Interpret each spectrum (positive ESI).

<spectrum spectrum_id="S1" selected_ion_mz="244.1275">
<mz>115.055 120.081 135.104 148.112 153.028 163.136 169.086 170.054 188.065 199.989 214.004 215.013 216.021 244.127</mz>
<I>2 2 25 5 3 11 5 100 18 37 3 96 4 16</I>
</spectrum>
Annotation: Tentative composition C13H21ClNO+. What was isolated is the M+2 isotope of that ion. Retention 5.3 min.

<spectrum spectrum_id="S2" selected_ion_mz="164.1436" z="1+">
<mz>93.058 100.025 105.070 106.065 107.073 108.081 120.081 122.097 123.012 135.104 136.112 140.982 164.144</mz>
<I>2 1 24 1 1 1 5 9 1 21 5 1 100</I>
<annotation>"" "" "C8H9+ loss of C3H9N" "C7H8N+ loss of C4H10" "" "" "C8H10N+ loss of C3H8" "C8H12N+ loss of C3H6" "" "C9H13N+•" "C9H14N+ loss of C2H4" "" "precursor"</annotation>
</spectrum>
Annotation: Tentative composition C11H18N+. This spectrum alone may not be enough to confirm it. (p = 0.84). Retention 5.1 min.
Candidates for C11H17N [M+H]+, with the chance of each: N,N-diethyl-3-methylaniline, CCN(CC)c1cccc(C)c1, p=35%; N,N-diethyl-4-methylaniline, CCN(CC)c1ccc(C)cc1, p=3%; something else, p=62%

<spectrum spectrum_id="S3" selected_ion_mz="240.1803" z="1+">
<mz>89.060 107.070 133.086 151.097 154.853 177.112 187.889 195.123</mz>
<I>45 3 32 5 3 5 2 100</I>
<annotation>"C4H9O2+" "" "" "C6H15O4+ from *OCCOCCOCCO" "" "C8H17O4+ loss of C2H9NO" "" "C8H19O5+ loss of C2H7N"</annotation>
</spectrum>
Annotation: [M+NH4]+ of C10H22O5, probably 3,6,9,12-Tetraoxatetradecan-1-ol, CCOCCOCCOCCOCCO. Likely class: Organooxygen compounds. (p = 0.73). Retention 1.7 min.
Candidates for C10H22O5 [M+NH4]+, with the chance of each: 3,6,9,12-Tetraoxatetradecan-1-ol, CCOCCOCCOCCOCCO, p=73%; something else, p=27%

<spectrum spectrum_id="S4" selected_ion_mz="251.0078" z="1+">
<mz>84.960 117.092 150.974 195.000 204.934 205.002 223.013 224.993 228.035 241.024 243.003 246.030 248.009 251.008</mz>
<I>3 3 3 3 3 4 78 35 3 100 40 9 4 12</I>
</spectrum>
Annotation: Reads as metal adduct ion. (p = 0.61). Retention 4.7 min.

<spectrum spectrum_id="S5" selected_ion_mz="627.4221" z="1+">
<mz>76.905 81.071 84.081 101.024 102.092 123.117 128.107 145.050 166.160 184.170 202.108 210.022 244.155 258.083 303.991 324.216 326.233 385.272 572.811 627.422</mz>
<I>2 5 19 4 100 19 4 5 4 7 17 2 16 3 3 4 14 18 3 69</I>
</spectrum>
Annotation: Formula candidates: C33H59N2O9+ (score 0.62, explains 89%). Under C33H59N2O9+: main product ions: 385.272 C20H37N2O5+, 326.233 C18H32NO4+, 244.155 C12H22NO4+, 202.108 C9H16NO4+, 184.170 C11H22NO+, 145.050 C6H9O4+, 123.117 C9H15+, 102.092 C5H12NO+, 101.024 C4H5O3+, 84.081 C5H10N+, 81.071 C6H9+. Retention 5.1 min.

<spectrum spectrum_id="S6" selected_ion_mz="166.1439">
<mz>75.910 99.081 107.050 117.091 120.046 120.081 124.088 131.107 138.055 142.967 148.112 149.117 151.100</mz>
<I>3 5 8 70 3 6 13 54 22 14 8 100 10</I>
<annotation>"" "C6H11O+ loss of CH9NO2" "" "C6H13O2+ loss of CH7NO" "" "" "" "C7H15O2+ loss of H2O + NH3" "" "" "" "C7H17O3+ loss of NH3" ""</annotation>
</spectrum>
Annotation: Ion C7H20NO3+, likely [M+NH4]+ of C7H16O3; structure open. (p = 0.77). Retention 3.1 min.
Candidates for C7H16O3 [M+NH4]+, with the chance of each: 3-(3-methoxypropoxy)propan-1-ol, COCCCOCCCO, p=6%; 1-(2-methoxypropoxy)propan-2-ol, COC(C)COCC(C)O, p=4%; 1-ethoxy-2-(2-methoxyethoxy)ethane, CCOCCOCCOC, p=3%; something else, p=87%

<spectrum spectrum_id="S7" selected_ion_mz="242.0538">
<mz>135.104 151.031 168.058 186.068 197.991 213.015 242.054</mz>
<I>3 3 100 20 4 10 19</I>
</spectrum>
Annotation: Composition C11H17BrN+; not identified further. This scan alone may not settle the call. Much of the strong signal is not assigned to this ion. Retention 5.4 min.

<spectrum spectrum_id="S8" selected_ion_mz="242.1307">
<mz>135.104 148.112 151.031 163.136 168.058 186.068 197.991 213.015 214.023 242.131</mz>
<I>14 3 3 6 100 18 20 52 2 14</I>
<annotation>"C9H13N+•" "" "" "" "C9H11ClN+ loss of C4H10O" "C9H13ClNO+ loss of C4H8" "" "" "" "precursor"</annotation>
</spectrum>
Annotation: Tentatively threo-Dihydrobupropion, CC(NC(C)(C)C)C(O)c1cccc(Cl)c1 (C13H20ClNO, [M+H]+). Likely class: Benzene and substituted derivatives. (p = 0.53). Retention 5.3 min.
Candidates for C13H20ClNO [M+H]+, with the chance of each: threo-Dihydrobupropion, CC(NC(C)(C)C)C(O)c1cccc(Cl)c1, p=53%; CC(NC(C)(C)C)C(O)c1ccccc1Cl (in silico), p=4%; something else, p=43%

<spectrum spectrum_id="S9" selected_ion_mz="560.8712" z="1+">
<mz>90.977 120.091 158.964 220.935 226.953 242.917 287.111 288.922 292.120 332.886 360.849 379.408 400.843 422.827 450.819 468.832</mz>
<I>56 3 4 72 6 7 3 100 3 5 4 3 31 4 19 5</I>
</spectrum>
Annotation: Reads as inorganic or metal-containing ion. (p = 0.80). Retention 0.6 min.

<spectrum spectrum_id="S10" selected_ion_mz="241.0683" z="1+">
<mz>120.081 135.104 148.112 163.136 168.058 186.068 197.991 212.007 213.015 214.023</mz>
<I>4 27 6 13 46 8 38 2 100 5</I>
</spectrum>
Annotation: Composition C9H14NaO6+; not identified further. This scan alone may not settle the call. Much of the strong signal is not assigned to this ion. Retention 5.3 min.

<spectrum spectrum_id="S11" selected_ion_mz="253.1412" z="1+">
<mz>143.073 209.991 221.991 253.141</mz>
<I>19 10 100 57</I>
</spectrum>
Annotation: Tentative composition C12H22NaO4+. Another ion of the same compound would help confirm this. Much of the strong signal is not assigned to this ion. Retention 5.1 min.

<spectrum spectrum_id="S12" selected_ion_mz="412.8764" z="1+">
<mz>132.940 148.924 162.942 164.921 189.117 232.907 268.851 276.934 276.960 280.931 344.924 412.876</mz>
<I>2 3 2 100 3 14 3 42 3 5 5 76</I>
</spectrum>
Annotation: Reads as inorganic or metal-containing ion. (p = 0.80). Retention 0.8 min.

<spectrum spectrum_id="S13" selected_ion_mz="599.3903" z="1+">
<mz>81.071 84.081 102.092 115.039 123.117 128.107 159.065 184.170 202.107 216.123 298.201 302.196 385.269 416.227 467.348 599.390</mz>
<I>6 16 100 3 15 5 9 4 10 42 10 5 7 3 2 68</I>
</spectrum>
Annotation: Fragments with one fitting formula: 123.117 C9H15+, 102.092 C5H12NO+, 84.081 C5H10N+, 81.071 C6H9+. Often a marker: 84.081 (lysine or pipecolate immonium); isomers are possible. Formula candidates: C31H55N2O9+ (score 0.45, explains 83%). Retention 4.0 min.

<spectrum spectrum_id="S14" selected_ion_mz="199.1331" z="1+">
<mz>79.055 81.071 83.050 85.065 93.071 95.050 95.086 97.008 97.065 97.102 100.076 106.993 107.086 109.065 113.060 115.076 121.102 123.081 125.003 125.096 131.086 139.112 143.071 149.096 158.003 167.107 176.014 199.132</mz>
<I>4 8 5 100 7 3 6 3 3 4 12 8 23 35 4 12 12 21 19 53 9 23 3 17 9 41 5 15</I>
<annotation>"" "C6H9+" "C5H7O+" "C5H9O+" "C7H9+" "" "C7H11+" "" "" "" "" "" "C8H11+ loss of C3H8O3" "C7H9O+ loss of C4H10O2" "C6H9O2+ loss of C5H10O" "C6H11O2+ loss of C5H8O" "C9H13+ loss of C2H6O3" "C8H11O+ loss of C3H8O2" "" "C8H13O+ loss of C3H6O2" "C10H11+ loss of CH8O3" "C9H15O+ loss of C2H4O2" "" "C10H13O+ loss of CH6O2" "" "C10H15O2+ loss of CH4O" "" "precursor"</annotation>
</spectrum>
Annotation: Ion C11H19O3+, likely [M+H]+ of C11H18O3; structure open. (p = 0.84). Retention 4.2 min.

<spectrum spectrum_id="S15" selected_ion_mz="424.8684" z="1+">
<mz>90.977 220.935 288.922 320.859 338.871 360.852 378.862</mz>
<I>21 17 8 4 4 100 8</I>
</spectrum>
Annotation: Reads as inorganic or metal-containing ion. (p = 0.80). Retention 0.8 min.

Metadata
Source given for the study: environmental samples
Acquired on: Q Exactive
Method: acidic mobile phase
Setting: surface seawater, pier
Material: seawater dissolved organic matter
Title: 2D-DOM I
Repository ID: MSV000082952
